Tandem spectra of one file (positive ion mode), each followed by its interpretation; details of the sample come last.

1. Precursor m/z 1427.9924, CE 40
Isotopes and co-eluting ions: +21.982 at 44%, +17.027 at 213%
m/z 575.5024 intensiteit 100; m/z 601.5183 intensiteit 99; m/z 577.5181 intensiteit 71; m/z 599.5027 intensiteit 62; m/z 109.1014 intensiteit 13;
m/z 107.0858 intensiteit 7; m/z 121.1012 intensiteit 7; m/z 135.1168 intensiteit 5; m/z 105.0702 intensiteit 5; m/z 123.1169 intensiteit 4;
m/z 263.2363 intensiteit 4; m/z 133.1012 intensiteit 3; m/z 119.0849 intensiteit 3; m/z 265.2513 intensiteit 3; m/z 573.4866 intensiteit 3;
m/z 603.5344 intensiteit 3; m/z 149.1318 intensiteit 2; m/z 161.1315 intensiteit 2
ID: Composition C79H145O17P2+; not identified further. Some main peaks are unassigned, so the spectrum may be mixed. It comes off at 15.5 min.

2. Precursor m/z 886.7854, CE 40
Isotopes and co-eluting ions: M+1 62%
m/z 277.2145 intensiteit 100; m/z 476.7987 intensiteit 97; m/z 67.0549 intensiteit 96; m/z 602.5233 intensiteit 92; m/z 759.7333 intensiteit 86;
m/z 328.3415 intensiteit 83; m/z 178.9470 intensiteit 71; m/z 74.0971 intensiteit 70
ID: Ion formula probably C56H104NO6+. It comes off at 15.5 min.

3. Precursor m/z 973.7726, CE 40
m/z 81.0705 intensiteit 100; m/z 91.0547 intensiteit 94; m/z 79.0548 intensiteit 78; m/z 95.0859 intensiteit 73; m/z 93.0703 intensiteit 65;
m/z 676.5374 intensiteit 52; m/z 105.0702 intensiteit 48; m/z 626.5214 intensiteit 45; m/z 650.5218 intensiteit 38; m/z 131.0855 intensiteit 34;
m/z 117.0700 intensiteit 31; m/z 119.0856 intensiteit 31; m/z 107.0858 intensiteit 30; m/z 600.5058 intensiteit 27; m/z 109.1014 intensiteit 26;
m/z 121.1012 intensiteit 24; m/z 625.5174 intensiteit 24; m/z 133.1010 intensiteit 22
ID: Small ions: 133.1010 C10H13+, 131.0855 C10H11+, 121.1012 C9H13+, 119.0856 C9H11+, 117.0700 C9H9+, 109.1014 C8H13+, 107.0858 C8H11+, 105.0702 C8H9+, 95.0859 C7H11+, 93.0703 C7H9+, 91.0547 C7H7+, 81.0705 C6H9+, 79.0548 C6H7+. The spectrum may be mixed. It comes off at 15.5 min.

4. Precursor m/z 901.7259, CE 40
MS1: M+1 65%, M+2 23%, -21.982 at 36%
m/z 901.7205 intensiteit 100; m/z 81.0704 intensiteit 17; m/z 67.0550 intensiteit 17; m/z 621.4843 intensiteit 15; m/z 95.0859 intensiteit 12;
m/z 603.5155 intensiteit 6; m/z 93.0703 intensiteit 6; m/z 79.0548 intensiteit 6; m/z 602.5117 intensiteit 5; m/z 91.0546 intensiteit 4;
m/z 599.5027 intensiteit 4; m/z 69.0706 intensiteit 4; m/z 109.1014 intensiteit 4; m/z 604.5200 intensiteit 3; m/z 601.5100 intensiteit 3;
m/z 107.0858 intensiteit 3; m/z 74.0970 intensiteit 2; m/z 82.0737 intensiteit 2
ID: Small ions: 109.1014 C8H13+, 107.0858 C8H11+, 95.0859 C7H11+, 93.0703 C7H9+, 91.0546 C7H7+, 81.0704 C6H9+, 79.0548 C6H7+, 74.0970 C4H12N+, 69.0706 C5H9+, 67.0550 C5H7+. It comes off at 15.6 min.

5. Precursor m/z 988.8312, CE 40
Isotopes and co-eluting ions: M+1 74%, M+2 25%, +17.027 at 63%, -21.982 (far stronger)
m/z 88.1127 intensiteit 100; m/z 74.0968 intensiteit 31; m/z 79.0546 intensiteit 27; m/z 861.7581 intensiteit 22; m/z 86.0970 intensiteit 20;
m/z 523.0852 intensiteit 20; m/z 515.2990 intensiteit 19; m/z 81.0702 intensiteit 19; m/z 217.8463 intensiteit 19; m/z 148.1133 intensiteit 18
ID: Ion formula probably C64H110NO6+. Estimated probability 0.67. It comes off at 15.6 min.
Peaks:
  79.0546 C6H7+
  81.0702 C6H9+
  861.7581 C57H99NO4+•

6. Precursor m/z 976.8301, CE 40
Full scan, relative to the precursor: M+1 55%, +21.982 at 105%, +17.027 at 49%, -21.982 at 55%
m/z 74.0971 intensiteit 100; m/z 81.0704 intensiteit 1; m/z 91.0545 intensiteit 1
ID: Ion formula probably C61H111NNaO6+. Another ion of the same compound would help confirm this. Estimated probability 0.88. It comes off at 15.6 min.
Peaks:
  74.0971 C4H12N+

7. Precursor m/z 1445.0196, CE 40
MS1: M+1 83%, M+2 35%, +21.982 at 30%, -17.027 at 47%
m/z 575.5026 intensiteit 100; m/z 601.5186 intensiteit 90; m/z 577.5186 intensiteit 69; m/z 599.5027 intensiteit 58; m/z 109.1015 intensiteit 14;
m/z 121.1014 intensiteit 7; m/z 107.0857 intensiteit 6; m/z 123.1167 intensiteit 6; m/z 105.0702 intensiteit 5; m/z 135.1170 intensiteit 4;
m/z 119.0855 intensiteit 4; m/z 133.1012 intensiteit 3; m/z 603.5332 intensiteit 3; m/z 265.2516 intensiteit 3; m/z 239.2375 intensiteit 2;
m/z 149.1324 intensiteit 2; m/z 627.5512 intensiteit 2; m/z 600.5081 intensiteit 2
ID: Ion formula probably C79H148NO17P2+. Some main peaks are unassigned, so the spectrum may be mixed. It comes off at 15.5 min.

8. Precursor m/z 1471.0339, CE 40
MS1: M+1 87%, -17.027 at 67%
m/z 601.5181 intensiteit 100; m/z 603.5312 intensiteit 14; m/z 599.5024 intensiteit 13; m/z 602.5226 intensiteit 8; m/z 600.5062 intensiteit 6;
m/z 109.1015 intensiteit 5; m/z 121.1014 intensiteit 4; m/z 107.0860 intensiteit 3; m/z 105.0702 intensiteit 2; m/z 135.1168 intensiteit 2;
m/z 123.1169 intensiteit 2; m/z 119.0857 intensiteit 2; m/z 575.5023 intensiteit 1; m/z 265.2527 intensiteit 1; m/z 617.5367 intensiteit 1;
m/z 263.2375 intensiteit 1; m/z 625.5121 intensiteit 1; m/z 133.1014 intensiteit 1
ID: Composition C81H150NO17P2+; not identified further. Some main peaks are unassigned, so the spectrum may be mixed. It comes off at 15.6 min.

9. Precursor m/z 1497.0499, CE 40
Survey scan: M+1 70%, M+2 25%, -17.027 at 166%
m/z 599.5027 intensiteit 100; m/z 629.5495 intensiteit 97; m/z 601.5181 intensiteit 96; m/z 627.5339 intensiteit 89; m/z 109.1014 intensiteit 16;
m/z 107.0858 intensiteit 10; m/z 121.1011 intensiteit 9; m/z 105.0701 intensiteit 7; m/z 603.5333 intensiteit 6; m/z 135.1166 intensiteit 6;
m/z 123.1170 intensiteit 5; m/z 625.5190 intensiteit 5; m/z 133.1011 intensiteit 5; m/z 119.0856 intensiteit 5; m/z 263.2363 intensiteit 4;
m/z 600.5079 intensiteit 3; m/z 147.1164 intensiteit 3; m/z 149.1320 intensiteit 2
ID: Composition C83H152NO17P2+; not identified further. Some main peaks are unassigned, so the spectrum may be mixed. It comes off at 15.5 min.

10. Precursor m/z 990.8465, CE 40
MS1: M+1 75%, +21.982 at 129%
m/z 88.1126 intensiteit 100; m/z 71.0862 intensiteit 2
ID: Ion formula probably C64H112NO6+. Estimated probability 0.83. It comes off at 15.5 min.

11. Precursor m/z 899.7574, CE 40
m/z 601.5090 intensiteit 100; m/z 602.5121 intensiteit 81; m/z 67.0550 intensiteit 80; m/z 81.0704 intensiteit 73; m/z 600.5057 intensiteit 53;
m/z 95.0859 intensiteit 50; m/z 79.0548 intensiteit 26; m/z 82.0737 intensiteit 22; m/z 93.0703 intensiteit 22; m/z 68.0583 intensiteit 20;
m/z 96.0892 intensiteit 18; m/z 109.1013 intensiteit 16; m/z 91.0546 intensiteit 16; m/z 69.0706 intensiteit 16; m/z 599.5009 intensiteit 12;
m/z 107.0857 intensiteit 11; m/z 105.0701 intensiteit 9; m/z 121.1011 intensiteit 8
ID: Small ions: 121.1011 C9H13+, 109.1013 C8H13+, 107.0857 C8H11+, 105.0701 C8H9+, 95.0859 C7H11+, 93.0703 C7H9+, 91.0546 C7H7+, 81.0704 C6H9+, 79.0548 C6H7+, 69.0706 C5H9+, 67.0550 C5H7+. The spectrum may be mixed. It comes off at 15.6 min.

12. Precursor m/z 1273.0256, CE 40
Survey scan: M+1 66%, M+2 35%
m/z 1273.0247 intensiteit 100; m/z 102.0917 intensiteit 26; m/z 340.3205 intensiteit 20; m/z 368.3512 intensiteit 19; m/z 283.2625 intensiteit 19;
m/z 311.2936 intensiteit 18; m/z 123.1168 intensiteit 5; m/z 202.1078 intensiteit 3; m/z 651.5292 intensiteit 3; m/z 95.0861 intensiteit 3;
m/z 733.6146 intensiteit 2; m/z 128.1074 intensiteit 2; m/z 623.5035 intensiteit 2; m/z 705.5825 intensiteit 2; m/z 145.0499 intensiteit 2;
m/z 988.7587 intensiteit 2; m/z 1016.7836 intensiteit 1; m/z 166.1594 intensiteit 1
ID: Small ions: 166.1594 C11H20N+, 123.1168 C9H15+, 95.0861 C7H11+. It comes off at 15.6 min.

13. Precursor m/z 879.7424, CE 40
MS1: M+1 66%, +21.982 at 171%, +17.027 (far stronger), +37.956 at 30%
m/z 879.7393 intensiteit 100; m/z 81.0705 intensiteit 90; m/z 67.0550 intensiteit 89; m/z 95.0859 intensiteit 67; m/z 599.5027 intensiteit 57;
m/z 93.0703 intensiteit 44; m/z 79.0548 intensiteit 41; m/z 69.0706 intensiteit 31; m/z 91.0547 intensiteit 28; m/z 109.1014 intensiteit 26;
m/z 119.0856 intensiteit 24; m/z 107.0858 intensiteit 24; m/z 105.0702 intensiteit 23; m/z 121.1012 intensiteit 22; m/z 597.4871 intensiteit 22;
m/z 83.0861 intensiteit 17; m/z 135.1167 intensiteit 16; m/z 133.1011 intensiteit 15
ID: Small ions: 135.1167 C10H15+, 133.1011 C10H13+, 121.1012 C9H13+, 119.0856 C9H11+, 109.1014 C8H13+, 107.0858 C8H11+, 105.0702 C8H9+, 95.0859 C7H11+, 93.0703 C7H9+, 91.0547 C7H7+, 83.0861 C6H11+, 81.0705 C6H9+, 79.0548 C6H7+, 69.0706 C5H9+, 67.0550 C5H7+. It comes off at 15.6 min.

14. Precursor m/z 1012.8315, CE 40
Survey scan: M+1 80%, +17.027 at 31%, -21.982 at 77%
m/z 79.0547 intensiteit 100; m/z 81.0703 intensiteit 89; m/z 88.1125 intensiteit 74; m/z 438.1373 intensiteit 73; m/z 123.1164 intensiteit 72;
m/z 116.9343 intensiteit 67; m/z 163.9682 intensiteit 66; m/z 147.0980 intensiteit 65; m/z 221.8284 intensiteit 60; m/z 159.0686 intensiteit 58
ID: Ion formula probably C64H111NNaO6+. Another ion of the same compound would help confirm this. Estimated probability 0.81. It comes off at 15.5 min.
Peaks:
  79.0547 C6H7+
  81.0703 C6H9+
  88.1125 C5H14N+
  123.1164 C9H15+
  159.0686 C10H9NO+•

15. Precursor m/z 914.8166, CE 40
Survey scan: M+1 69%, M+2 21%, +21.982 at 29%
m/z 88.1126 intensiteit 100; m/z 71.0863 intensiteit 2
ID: Ion formula probably C58H108NO6+. Estimated probability 0.79. It comes off at 15.6 min.

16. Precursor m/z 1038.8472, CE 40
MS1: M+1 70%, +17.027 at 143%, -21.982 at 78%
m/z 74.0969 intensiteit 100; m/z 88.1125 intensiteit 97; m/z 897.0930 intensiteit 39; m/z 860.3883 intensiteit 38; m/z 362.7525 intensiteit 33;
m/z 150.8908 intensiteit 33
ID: Ion formula probably C68H112NO6+. Estimated probability 0.59. It comes off at 15.5 min.

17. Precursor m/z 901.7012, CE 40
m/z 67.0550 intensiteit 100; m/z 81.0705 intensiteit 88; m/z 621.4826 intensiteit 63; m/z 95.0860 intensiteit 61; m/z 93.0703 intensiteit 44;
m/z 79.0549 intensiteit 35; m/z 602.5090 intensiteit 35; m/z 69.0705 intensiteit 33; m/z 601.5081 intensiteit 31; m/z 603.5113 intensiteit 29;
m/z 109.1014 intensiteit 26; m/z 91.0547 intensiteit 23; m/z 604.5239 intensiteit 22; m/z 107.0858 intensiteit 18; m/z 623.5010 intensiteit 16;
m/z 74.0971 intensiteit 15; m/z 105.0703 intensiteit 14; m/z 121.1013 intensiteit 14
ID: Small ions: 121.1013 C9H13+, 109.1014 C8H13+, 107.0858 C8H11+, 105.0703 C8H9+, 95.0860 C7H11+, 93.0703 C7H9+, 91.0547 C7H7+, 81.0705 C6H9+, 79.0549 C6H7+, 74.0971 C4H12N+, 69.0705 C5H9+, 67.0550 C5H7+. The spectrum may be mixed. It comes off at 15.6 min.

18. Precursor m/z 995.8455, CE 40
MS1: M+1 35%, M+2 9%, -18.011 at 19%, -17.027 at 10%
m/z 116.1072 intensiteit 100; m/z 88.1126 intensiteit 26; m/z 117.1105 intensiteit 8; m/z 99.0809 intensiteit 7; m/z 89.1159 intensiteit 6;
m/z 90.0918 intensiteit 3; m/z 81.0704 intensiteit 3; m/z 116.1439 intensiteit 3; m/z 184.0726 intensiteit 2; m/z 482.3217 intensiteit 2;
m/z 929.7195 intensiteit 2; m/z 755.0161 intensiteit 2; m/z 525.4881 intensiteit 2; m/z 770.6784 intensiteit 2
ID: Small ions: 99.0809 C6H11O+, 88.1126 C5H14N+. It comes off at 15.6 min.

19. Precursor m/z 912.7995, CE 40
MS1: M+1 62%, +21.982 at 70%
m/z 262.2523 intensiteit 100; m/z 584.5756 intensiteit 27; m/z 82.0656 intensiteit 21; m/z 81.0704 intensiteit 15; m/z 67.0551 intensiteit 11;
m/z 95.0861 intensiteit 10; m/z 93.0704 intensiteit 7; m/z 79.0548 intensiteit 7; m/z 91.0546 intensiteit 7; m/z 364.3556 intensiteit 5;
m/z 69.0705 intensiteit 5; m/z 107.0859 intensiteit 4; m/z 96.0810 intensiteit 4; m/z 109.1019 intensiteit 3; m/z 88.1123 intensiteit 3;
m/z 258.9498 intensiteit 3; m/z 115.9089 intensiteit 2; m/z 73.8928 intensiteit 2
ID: Ion formula probably C58H106NO6+. This scan alone may not settle the call. Estimated probability 0.69. It comes off at 15.6 min.
Peaks:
  67.0551 C5H7+
  69.0705 C5H9+
  79.0548 C6H7+
  81.0704 C6H9+
  91.0546 C7H7+
  93.0704 C7H9+
  95.0861 C7H11+
  107.0859 C8H11+
  262.2523 C18H32N+

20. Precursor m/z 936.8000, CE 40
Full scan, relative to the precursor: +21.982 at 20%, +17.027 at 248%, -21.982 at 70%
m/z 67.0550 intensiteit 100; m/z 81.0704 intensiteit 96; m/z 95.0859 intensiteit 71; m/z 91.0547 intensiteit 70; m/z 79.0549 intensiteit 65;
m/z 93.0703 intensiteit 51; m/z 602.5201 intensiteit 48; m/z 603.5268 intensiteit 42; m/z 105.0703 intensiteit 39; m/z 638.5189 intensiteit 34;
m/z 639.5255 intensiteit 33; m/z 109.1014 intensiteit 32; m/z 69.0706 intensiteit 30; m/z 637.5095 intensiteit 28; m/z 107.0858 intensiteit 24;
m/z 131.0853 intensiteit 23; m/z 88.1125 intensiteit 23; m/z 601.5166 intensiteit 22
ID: Small ions: 131.0853 C10H11+, 109.1014 C8H13+, 107.0858 C8H11+, 105.0703 C8H9+, 95.0859 C7H11+, 93.0703 C7H9+, 91.0547 C7H7+, 88.1125 C5H14N+, 81.0704 C6H9+, 79.0549 C6H7+, 69.0706 C5H9+, 67.0550 C5H7+. It comes off at 15.6 min.

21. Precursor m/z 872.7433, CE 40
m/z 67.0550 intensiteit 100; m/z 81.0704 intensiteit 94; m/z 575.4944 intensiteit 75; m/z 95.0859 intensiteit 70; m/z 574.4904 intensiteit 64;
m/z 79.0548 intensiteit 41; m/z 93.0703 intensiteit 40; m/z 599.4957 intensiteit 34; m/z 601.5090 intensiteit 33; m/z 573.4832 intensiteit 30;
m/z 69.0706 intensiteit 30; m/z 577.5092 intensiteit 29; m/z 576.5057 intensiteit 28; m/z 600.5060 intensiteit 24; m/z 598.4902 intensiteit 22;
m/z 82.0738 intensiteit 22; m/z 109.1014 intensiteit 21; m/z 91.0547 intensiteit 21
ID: Small ions: 109.1014 C8H13+, 95.0859 C7H11+, 93.0703 C7H9+, 91.0547 C7H7+, 81.0704 C6H9+, 79.0548 C6H7+, 69.0706 C5H9+, 67.0550 C5H7+. The spectrum may be mixed. It comes off at 15.6 min.

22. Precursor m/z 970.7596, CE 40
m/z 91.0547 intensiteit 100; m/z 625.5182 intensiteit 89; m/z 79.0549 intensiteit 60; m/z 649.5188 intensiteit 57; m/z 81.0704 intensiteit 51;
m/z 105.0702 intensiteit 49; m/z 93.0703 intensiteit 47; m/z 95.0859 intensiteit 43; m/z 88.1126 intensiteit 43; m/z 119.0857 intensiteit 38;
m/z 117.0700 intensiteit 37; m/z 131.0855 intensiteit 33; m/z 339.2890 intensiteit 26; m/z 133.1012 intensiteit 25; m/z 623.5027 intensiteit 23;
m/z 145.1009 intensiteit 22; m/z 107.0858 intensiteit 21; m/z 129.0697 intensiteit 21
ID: Small ions: 145.1009 C11H13+, 133.1012 C10H13+, 131.0855 C10H11+, 129.0697 C10H9+, 119.0857 C9H11+, 117.0700 C9H9+, 107.0858 C8H11+, 105.0702 C8H9+, 95.0859 C7H11+, 93.0703 C7H9+, 91.0547 C7H7+, 88.1126 C5H14N+, 81.0704 C6H9+, 79.0549 C6H7+. The spectrum may be mixed. It comes off at 15.6 min.

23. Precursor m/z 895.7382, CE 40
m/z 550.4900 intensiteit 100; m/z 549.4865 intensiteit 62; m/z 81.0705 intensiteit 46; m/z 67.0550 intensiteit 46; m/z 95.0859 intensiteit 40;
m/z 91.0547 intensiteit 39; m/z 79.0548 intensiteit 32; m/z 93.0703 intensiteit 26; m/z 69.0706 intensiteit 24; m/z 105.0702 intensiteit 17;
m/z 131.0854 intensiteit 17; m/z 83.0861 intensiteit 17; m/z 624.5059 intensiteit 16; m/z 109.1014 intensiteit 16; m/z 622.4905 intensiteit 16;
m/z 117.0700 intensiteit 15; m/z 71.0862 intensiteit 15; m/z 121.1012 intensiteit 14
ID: Small ions: 131.0854 C10H11+, 121.1012 C9H13+, 117.0700 C9H9+, 109.1014 C8H13+, 105.0702 C8H9+, 95.0859 C7H11+, 93.0703 C7H9+, 91.0547 C7H7+, 83.0861 C6H11+, 81.0705 C6H9+, 79.0548 C6H7+, 71.0862 C5H11+, 69.0706 C5H9+, 67.0550 C5H7+. The spectrum may be mixed. It comes off at 15.6 min.

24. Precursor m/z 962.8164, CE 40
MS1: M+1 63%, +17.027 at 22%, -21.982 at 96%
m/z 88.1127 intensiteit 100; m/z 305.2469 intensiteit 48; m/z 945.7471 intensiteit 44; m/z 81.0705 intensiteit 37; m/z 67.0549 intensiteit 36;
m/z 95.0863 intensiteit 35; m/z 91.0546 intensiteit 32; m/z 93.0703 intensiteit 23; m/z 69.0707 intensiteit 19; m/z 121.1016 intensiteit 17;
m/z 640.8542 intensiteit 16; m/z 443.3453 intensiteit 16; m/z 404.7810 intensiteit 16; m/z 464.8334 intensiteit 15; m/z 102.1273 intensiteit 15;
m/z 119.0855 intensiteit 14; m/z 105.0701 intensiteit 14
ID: Ion formula probably C62H108NO6+. Estimated probability 0.75. It comes off at 15.5 min.
Peaks:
  67.0549 C5H7+
  69.0707 C5H9+
  81.0705 C6H9+
  91.0546 C7H7+
  93.0703 C7H9+
  95.0863 C7H11+
  105.0701 C8H9+
  119.0855 C9H11+
  121.1016 C9H13+
  305.2469 C20H33O2+

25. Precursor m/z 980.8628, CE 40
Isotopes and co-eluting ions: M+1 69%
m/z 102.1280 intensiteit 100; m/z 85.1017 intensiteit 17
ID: Ion formula probably C63H114NO6+. Estimated probability 0.81. It comes off at 15.6 min.
Peaks:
  85.1017 C6H13+

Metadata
Organism: Mus musculus
Mass spectrometer: Thermo Q Exactive Plus Orbitrap
Study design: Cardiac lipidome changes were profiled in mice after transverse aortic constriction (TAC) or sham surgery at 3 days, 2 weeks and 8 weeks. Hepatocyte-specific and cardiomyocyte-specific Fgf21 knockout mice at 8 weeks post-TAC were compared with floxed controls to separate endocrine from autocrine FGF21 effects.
Sample: treatment: sham surgery (control); method: positive ion mode, reversed phase C18; genotype: Fgf21 floxed control (wild type); material: heart; time: 2 weeks post-surgery
Study: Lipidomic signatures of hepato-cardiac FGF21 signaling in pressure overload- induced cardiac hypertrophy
